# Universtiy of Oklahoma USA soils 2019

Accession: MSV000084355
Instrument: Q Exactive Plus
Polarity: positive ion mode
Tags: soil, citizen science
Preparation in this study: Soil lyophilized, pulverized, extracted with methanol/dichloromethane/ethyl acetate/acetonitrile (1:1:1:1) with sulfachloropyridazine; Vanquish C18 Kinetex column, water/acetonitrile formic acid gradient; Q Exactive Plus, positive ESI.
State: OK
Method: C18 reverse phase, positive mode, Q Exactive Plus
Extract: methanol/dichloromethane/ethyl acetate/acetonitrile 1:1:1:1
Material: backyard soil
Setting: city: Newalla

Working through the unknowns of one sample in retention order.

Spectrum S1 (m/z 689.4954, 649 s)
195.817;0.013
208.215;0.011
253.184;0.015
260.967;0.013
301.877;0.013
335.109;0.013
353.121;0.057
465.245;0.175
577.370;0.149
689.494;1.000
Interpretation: Best ion formula, uncertain: C43H70NaO3S+. A better scan would help confirm this. Confidence 0.69.
Peaks: 465.245 C27H38NaO3S+ | 577.370 C35H54NaO3S+ | 689.494 C43H70NaO3S+ (precursor)

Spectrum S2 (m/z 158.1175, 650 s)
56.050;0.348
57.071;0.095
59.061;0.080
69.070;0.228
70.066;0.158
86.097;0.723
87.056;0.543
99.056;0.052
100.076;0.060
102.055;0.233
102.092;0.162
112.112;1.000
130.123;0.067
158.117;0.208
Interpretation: Likely formula C8H15NO2 ([M+H]+, ion C8H16NO2+). Confidence 0.87.
Candidates for C8H15NO2 [M+H]+, with the chance of each: 2-(ethenylamino)-4-methylpentanoic acid, C=CNC(CC(C)C)C(=O)O (13%) | 2-methyl-4-(2-methylpropyl)-1,3-oxazolidin-5-one, CC(C)CC1NC(C)OC1=O (4%) | none of these (83%)
Peaks: 56.050 C3H6N+ | 57.071 C4H9+ | 69.070 C5H9+ (loss of C3H7NO2) | 70.066 C4H8N+ (loss of C4H8O2) | 86.097 C5H12N+ (loss of C3H4O2) | 100.076 C5H10NO+ (loss of C3H6O) | 102.055 C4H8NO2+ (loss of C4H8) | 102.092 C5H12NO+ (loss of C3H4O) | 112.112 C7H14N+ (loss of CH2O2) | 130.123 C7H16NO+ (loss of CO) | 158.117 C8H16NO2+ (precursor)

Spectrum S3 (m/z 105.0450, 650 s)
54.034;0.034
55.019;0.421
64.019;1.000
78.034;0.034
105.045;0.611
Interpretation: Best ion formula, uncertain: C6H5N2+. A better scan would help confirm this. Confidence 0.89.
Peaks: 64.019 C4H2N+ (loss of C2H3N) | 105.045 C6H5N2+ (precursor)

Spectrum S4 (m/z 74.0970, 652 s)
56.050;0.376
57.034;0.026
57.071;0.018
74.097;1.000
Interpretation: Best ion formula, uncertain: C4H12N+.

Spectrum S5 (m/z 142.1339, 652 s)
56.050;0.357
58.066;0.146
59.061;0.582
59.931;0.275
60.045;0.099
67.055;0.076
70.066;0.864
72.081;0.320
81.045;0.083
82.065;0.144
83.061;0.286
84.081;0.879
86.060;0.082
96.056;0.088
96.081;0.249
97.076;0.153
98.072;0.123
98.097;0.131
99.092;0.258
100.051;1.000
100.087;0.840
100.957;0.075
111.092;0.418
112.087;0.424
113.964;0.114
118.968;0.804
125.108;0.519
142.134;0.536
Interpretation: Ion formula C7H16N3+; adduct and structure open. Confidence 0.99.
Peaks: 56.050 C3H6N+ (loss of C4H10N2) | 58.066 C3H8N+ (loss of C4H8N2) | 59.061 C2H7N2+ (loss of C5H9N) | 67.055 C5H7+ (loss of C2H9N3) | 70.066 C4H8N+ (loss of C3H8N2) | 72.081 C4H10N+ (loss of C3H6N2) | 82.065 C5H8N+ (loss of C2H8N2) | 83.061 C4H7N2+ (loss of C3H9N) | 84.081 C5H10N+ (loss of C2H6N2) | 96.081 C6H10N+ (loss of CH6N2) | 97.076 C5H9N2+ (loss of C2H7N) | 98.072 C4H8N3+ (loss of C3H8) | 98.097 C6H12N+ (loss of CH4N2) | 99.092 C5H11N2+ (loss of C2H5N) | 100.087 C4H10N3+ (loss of C3H6) | 111.092 C6H11N2+ (loss of CH5N) | 112.087 C5H10N3+ (loss of C2H6) | 125.108 C7H13N2+ (loss of NH3) | 142.134 C7H16N3+ (precursor)

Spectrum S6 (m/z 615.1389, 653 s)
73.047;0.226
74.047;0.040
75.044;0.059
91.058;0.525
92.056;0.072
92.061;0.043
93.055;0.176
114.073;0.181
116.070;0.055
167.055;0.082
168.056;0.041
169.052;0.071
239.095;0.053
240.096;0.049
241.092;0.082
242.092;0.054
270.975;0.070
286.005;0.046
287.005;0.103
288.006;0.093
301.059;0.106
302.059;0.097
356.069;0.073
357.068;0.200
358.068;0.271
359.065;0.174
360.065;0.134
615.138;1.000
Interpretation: By mass alone: 168.056 C10H6N3+, 116.070 C5H10NO2+, 93.055 C3H9O3+, 75.044 C3H7O2+.

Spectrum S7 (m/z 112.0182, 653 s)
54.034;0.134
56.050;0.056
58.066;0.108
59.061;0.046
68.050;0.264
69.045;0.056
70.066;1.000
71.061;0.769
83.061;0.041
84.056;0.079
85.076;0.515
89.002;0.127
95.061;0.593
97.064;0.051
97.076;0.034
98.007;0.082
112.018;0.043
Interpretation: Not annotated.

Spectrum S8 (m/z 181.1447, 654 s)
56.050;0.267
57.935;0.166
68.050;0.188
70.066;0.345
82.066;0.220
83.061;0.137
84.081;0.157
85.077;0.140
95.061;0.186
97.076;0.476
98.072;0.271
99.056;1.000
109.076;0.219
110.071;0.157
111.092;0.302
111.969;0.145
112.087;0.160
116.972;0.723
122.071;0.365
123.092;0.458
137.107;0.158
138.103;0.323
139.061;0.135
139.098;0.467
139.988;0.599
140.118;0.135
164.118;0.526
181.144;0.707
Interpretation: Best ion formula, uncertain: C9H17N4+. Confidence 0.68.
Peaks: 56.050 C3H6N+ | 68.050 C4H6N+ | 70.066 C4H8N+ | 82.066 C5H8N+ (loss of C4H9N3) | 83.061 C4H7N2+ (loss of C5H10N2) | 84.081 C5H10N+ (loss of C4H7N3) | 85.077 C4H9N2+ (loss of C5H8N2) | 95.061 C5H7N2+ (loss of C4H10N2) | 97.076 C5H9N2+ (loss of C4H8N2) | 98.072 C4H8N3+ (loss of C5H9N) | 109.076 C6H9N2+ (loss of C3H8N2) | 110.071 C5H8N3+ (loss of C4H9N) | 111.092 C6H11N2+ (loss of C3H6N2) | 112.087 C5H10N3+ (loss of C4H7N) | 122.071 C6H8N3+ (loss of C3H9N) | 123.092 C7H11N2+ (loss of C2H6N2) | 137.107 C8H13N2+ (loss of CH4N2) | 138.103 C7H12N3+ (loss of C2H5N) | 139.098 C6H11N4+ (loss of C3H6) | 140.118 C7H14N3+ (loss of C2H3N) | 164.118 C9H14N3+ (loss of NH3) | 181.144 C9H17N4+ (precursor)

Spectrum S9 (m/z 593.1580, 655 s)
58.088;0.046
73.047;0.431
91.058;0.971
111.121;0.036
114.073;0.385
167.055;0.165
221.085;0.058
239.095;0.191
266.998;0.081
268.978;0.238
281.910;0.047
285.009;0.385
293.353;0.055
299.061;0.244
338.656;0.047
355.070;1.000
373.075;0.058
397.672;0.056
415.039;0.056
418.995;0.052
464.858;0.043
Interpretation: Likely siloxane background ion. Confidence 0.95.

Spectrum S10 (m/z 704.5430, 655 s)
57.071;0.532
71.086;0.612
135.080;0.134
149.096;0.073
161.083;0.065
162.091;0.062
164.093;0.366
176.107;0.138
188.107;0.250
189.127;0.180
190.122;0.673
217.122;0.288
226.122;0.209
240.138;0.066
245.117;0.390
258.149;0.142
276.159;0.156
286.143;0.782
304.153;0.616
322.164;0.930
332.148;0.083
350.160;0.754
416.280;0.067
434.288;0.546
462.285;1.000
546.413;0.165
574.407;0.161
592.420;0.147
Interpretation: By mass alone: 71.086 C5H11+, 57.071 C4H9+.

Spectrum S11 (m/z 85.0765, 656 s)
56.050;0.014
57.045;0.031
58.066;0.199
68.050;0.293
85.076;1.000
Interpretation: Likely formula C4H8N2 ([M+H]+, ion C4H9N2+). Confidence 0.71.
Candidates for C4H8N2 [M+H]+, with the chance of each: 4-aminobutanenitrile, N#CCCCN (6%) | 2-methylpropane-1,3-diimine, CC(C=N)C=N (4%) | none of these (90%)
Peaks: 56.050 C3H6N+ (loss of CH3N) | 57.045 C2H5N2+ (loss of C2H4) | 58.066 C3H8N+ (loss of HCN) | 68.050 C4H6N+ (loss of NH3) | 85.076 C4H9N2+ (precursor)

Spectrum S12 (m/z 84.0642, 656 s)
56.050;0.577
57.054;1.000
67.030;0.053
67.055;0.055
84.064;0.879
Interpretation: Precursor loses HCN to 57.054.

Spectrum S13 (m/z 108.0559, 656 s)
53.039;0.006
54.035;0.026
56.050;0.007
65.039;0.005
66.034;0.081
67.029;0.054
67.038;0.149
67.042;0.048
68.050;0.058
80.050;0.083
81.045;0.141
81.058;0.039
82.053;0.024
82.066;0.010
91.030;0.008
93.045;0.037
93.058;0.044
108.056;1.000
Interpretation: Ion formula C5H6N3+; adduct and structure open. Confidence 0.96.
Peaks: 53.039 C4H5+ (loss of CHN3) | 54.035 C3H4N+ (loss of C2H2N2) | 66.034 C4H4N+ (loss of CH2N2) | 67.029 C3H3N2+ (loss of C2H3N) | 68.050 C4H6N+ (loss of CN2) | 81.045 C4H5N2+ (loss of HCN) | 91.030 C5H3N2+ (loss of NH3) | 108.056 C5H6N3+ (precursor)

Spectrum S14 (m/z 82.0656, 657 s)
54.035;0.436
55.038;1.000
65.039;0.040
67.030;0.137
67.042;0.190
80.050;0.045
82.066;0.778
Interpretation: Likely formula C5H7N ([M+H]+, ion C5H8N+).

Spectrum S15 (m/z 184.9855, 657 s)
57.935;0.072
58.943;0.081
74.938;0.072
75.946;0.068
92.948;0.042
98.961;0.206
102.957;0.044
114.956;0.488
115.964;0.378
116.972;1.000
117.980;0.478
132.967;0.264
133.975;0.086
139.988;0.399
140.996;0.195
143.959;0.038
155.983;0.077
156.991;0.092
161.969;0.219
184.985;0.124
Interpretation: Likely inorganic or metal-containing ion. Confidence 0.80.
